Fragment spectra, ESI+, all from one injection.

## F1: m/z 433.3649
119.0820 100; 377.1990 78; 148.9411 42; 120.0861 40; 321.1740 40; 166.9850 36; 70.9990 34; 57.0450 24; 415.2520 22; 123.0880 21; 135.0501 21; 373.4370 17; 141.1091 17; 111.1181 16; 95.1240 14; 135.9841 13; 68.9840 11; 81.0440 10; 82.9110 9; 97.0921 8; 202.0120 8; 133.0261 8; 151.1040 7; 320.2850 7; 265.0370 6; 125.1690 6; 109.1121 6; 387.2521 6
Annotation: No confident formula. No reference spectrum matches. Retention 20.3 min.

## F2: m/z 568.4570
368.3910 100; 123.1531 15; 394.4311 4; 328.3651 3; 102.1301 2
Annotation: Tentative composition C33H62NO6+. This scan alone may not settle the call. Retention 20.2 min.

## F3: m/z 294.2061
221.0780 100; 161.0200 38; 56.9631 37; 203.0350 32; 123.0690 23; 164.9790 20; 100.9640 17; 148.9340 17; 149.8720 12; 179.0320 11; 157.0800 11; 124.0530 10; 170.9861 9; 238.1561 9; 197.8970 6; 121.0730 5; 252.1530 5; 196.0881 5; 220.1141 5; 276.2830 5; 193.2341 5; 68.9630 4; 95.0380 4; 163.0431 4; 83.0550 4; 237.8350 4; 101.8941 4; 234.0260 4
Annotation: Tentative composition C17H28NO3+. Some main peaks are unassigned, so the spectrum may be mixed. Retention 20.1 min.

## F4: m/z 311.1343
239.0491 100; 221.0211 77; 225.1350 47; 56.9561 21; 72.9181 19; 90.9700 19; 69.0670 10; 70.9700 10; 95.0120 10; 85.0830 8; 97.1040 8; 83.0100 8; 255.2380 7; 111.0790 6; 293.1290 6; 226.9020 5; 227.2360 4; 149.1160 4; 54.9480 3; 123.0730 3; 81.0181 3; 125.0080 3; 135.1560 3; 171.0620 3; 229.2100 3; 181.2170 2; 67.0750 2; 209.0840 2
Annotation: Likely siloxane background ion. This scan alone may not settle the call. (p = 0.93). Retention 20.1 min.

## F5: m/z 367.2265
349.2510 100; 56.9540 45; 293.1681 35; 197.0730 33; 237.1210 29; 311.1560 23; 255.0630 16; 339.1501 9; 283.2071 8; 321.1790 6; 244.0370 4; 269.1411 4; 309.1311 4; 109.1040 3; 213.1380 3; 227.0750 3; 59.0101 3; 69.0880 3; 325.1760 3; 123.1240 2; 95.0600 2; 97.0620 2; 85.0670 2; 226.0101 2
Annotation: Ion formula C24H31O3+; adduct and structure open. This scan alone may not settle the call. Some main peaks are unassigned, so the spectrum may be mixed. Retention 20.2 min.

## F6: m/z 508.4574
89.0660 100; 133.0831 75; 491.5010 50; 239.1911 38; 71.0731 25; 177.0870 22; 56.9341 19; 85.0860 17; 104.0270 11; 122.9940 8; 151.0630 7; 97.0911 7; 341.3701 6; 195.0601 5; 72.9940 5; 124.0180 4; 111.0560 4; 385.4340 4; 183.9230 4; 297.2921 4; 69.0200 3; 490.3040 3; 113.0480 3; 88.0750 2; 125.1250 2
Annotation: Ion formula C28H62NO6+; adduct and structure open. This scan alone may not settle the call. Some main peaks are unassigned, so the spectrum may be mixed. Retention 20.3 min.

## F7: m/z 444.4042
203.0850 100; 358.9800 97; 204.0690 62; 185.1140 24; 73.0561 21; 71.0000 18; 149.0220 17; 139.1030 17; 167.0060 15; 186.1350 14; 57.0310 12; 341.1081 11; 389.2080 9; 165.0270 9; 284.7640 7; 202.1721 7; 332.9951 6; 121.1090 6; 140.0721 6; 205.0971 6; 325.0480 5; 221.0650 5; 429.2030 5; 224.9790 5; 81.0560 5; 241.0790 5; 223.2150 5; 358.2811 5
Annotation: Tentative composition C26H54NO4+. Some main peaks are unassigned, so the spectrum may be mixed. Retention 20.3 min.

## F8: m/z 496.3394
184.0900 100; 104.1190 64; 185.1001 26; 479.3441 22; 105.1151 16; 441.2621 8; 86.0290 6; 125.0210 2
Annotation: Ion formula C24H51NO7P+; adduct and structure open. This scan alone may not settle the call. Some main peaks are unassigned, so the spectrum may be mixed. Retention 20.2 min.

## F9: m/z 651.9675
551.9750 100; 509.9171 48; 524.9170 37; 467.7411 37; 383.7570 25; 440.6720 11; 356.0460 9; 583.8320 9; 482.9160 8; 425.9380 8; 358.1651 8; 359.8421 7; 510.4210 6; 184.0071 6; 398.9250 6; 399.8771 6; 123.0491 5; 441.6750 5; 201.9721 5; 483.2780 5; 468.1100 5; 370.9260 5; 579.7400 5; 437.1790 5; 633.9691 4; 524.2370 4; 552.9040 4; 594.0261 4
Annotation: Likely inorganic or metal-containing ion. (p = 0.65). Retention 20.2 min.

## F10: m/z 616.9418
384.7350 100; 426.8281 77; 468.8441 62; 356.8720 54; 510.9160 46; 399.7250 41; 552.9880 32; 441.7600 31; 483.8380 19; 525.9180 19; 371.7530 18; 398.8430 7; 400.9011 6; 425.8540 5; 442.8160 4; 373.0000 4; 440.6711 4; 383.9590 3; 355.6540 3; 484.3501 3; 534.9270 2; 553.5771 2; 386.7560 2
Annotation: Likely inorganic or metal-containing ion. (p = 0.65). Retention 20.1 min.

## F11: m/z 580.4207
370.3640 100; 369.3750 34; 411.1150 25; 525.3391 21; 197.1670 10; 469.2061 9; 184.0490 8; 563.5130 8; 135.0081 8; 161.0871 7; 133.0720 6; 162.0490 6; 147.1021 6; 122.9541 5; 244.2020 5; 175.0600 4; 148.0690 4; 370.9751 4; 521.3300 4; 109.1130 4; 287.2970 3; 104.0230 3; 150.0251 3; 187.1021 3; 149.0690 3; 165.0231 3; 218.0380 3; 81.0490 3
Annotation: Tentative composition C33H58NO7+. This scan alone may not settle the call. Retention 20.1 min.

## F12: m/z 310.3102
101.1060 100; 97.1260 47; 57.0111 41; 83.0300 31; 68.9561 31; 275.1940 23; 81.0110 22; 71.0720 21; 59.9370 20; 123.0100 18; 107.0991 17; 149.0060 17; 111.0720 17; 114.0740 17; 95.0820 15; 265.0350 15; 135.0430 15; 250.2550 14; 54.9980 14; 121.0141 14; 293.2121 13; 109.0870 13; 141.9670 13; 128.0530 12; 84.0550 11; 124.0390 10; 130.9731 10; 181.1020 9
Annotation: Tentative composition C20H40NO+. The call may need more than this one scan. Some main peaks are unassigned, so the spectrum may be mixed. Retention 20.2 min.

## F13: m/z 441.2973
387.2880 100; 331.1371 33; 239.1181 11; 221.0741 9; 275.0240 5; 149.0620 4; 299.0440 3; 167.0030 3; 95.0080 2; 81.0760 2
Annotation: Ion C26H42NaO4+, likely [M+Na]+ of C26H42O4; structure open. Another ion of the same compound would help confirm this. (p = 0.83). Retention 20.1 min.
Peak assignments: 387.2880 C25H39O3+ (CH3NaO lost)

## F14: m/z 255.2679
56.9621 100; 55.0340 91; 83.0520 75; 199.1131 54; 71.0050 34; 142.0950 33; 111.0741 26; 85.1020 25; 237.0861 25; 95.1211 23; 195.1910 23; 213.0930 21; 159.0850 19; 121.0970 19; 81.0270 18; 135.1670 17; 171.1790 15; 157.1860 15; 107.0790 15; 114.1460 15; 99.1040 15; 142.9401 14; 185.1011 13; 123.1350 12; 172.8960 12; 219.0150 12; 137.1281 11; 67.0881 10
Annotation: Ion formula C17H35O+; adduct and structure open. This scan alone may not settle the call. Some main peaks are unassigned, so the spectrum may be mixed. Retention 20.2 min.

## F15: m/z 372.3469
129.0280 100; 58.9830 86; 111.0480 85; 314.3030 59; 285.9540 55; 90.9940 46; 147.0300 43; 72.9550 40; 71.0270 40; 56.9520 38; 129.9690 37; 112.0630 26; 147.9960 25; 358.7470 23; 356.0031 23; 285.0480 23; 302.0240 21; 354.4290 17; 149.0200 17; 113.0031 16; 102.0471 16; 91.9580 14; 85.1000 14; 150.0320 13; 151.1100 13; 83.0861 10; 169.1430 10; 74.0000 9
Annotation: Tentative composition C22H46NO3+. Some main peaks are unassigned, so the spectrum may be mixed. Retention 20.1 min.

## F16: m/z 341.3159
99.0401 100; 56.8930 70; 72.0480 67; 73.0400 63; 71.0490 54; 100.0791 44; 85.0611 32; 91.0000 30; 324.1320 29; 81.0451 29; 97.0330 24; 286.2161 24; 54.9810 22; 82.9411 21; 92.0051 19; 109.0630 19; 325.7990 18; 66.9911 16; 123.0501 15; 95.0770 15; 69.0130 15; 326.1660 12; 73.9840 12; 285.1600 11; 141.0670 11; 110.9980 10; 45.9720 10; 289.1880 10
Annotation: No confident formula. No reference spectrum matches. Retention 20.2 min.

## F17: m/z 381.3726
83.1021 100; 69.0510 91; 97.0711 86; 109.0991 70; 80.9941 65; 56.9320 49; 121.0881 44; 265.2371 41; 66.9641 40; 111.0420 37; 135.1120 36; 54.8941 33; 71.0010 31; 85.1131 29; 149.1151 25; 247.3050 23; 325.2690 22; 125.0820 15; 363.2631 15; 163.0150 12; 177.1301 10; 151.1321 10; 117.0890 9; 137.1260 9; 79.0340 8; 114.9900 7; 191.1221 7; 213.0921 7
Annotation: No confident formula. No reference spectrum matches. Retention 20.1 min.

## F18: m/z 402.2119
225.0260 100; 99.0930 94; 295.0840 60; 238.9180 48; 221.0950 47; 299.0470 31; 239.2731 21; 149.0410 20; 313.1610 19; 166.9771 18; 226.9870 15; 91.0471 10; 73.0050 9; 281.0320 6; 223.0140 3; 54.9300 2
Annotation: Likely siloxane background ion. This scan alone may not settle the call. (p = 0.93). Retention 20.2 min.

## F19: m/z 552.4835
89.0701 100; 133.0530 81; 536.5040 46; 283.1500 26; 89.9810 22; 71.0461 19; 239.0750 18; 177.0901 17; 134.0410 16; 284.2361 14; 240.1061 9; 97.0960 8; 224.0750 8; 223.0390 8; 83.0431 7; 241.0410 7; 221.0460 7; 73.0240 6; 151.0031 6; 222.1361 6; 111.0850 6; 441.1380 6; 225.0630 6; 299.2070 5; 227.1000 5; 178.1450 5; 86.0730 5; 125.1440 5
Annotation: Ion formula C30H66NO7+; adduct and structure open. This scan alone may not settle the call. Retention 20.1 min.

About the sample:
Organism or sample type: Homo sapiens
MS platform: Orbitrap Eclipse
Method: MS/MS in quadrupole linear ion trap
Material: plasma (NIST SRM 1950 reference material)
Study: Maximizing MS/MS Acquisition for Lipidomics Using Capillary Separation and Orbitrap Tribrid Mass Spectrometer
Tags: lipidomics, nanoLC, tribrid instrument
Repository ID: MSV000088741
